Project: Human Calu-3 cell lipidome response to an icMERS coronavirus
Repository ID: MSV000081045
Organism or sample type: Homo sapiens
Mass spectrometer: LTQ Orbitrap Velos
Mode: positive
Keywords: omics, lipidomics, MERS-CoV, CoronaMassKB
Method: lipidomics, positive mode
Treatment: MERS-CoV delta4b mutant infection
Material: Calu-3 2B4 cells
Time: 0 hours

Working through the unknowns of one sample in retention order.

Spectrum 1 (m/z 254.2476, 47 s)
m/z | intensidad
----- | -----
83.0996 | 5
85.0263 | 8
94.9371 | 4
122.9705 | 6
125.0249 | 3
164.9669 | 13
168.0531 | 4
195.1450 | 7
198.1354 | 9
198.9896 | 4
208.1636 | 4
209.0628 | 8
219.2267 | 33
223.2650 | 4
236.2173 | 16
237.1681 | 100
Composition C16H32NO+; not identified further. This scan alone may not settle the call. Some main peaks are unassigned, so the spectrum may be mixed.

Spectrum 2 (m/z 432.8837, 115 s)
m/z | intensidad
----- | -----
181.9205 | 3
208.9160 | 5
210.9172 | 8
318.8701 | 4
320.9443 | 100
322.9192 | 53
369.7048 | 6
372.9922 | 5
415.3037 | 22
Likely inorganic or metal-containing ion. This scan alone may not settle the call.

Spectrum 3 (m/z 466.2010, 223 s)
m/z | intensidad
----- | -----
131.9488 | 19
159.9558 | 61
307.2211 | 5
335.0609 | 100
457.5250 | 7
Tentative composition C22H32N3O6S+. This scan alone may not settle the call.

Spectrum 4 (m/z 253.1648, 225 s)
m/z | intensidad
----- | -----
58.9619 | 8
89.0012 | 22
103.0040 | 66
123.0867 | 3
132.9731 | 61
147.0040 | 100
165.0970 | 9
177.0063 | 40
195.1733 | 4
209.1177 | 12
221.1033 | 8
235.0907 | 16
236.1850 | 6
Composition C11H25O6+; not identified further. This scan alone may not settle the call. Some main peaks are unassigned, so the spectrum may be mixed.

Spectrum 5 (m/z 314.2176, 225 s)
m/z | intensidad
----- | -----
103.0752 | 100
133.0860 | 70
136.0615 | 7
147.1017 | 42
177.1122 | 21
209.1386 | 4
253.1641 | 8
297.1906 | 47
[M+NH4]+ of C13H28O7; best candidate, uncertain: hexaethylene glycol monomethyl ether, COCCOCCOCCOCCOCCOCCO.
Chance of each structure for C13H28O7 [M+NH4]+: 67% hexaethylene glycol monomethyl ether, COCCOCCOCCOCCOCCOCCO | 33% other
Peak assignments: 297.1906 C13H29O7+ (loss of NH3) | 253.1641 C11H25O6+ (loss of C2H7NO) | 147.1017 C7H15O3+ (loss of C6H17NO4) | 133.0860 C6H13O3+ (loss of C7H19NO4) | 103.0752 C5H11O2+

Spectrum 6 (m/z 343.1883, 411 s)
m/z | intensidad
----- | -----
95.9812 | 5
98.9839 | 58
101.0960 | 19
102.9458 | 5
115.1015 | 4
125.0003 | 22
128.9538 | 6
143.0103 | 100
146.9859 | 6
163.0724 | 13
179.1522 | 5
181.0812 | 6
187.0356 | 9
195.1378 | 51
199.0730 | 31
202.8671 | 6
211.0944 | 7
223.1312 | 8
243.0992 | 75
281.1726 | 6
[M+H]+ of C14H31O7P; best candidate, uncertain: bis(2-butoxyethyl) 2-hydroxyethyl phosphate, CCCCOCCOP(=O)(OCCO)OCCOCCCC. Class: Organic phosphoric acids and derivatives.
Chance of each structure for C14H31O7P [M+H]+: 59% bis(2-butoxyethyl) 2-hydroxyethyl phosphate, CCCCOCCOP(=O)(OCCO)OCCOCCCC | 5% CCCCOCCOCCOP(=O)(O)OCCOCCCC (in silico) | 36% other
Peak assignments: 243.0992 C8H20O6P+ (loss of C6H12O) | 199.0730 C6H16O5P+ (loss of C8H16O2) | 195.1378 C12H19O2+ (loss of C2H13O5P) | 187.0356 C4H12O6P+ (loss of C10H20O) | 143.0103 C2H8O5P+ | 125.0003 C2H6O4P+ | 101.0960 C6H13O+ | 98.9839 H4O4P+

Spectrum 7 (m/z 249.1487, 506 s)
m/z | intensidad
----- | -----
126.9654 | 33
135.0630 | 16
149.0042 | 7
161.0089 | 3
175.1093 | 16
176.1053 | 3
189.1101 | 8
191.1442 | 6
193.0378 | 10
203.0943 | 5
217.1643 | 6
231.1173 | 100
Composition C15H21O3+; not identified further. This scan alone may not settle the call. Some main peaks are unassigned, so the spectrum may be mixed.

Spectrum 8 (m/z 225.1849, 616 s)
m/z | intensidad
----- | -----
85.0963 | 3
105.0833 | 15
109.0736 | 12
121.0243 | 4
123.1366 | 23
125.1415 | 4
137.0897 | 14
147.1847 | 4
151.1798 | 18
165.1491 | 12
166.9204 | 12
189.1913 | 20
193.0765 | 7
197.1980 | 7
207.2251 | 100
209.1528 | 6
Composition C14H25O2+; not identified further. This scan alone may not settle the call. Some main peaks are unassigned, so the spectrum may be mixed.
